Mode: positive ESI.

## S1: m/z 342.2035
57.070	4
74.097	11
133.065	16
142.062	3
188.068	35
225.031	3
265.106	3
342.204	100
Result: [M+Na]+ of C19H29NO3; best candidate, uncertain: Phe-C10:0, CCCCCCCCCC(=O)NC(Cc1ccccc1)C(=O)O. Class: Carboxylic acids and derivatives. (p = 0.52). Retention 322 s.
Assigned peaks: 342.204 C19H29NNaO3+ (precursor); 188.068 C9H11NNaO2+; 142.062 C8H9NNa+; 133.065 C9H9O+; 74.097 C4H12N+; 57.070 C4H9+
Ranked candidates for C19H29NO3 [M+Na]+: 0.52 Phe-C10:0, CCCCCCCCCC(=O)NC(Cc1ccccc1)C(=O)O; 0.48 not listed

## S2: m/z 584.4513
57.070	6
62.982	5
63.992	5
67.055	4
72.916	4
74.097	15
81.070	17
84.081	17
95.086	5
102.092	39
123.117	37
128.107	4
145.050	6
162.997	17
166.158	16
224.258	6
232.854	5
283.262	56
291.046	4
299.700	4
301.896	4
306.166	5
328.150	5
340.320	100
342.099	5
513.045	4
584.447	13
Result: Composition C33H62NO7+; not identified further. This scan alone may not settle the call. Retention 320 s.

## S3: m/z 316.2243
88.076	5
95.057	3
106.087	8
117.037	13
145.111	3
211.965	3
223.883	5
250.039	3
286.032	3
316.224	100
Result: Composition C18H31NNaO2+; not identified further. Another ion of the same compound would help confirm this. Retention 315 s.

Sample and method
Organisms in the study include: Pseudomonas fluorescens CHA0, Pseudomonas donghuensis, Pseudomonas chlororaphis
Mass spectrometer: Q Exactive HF
Preparation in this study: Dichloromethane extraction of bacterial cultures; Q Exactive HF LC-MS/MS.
Extract: dichloromethane
Project: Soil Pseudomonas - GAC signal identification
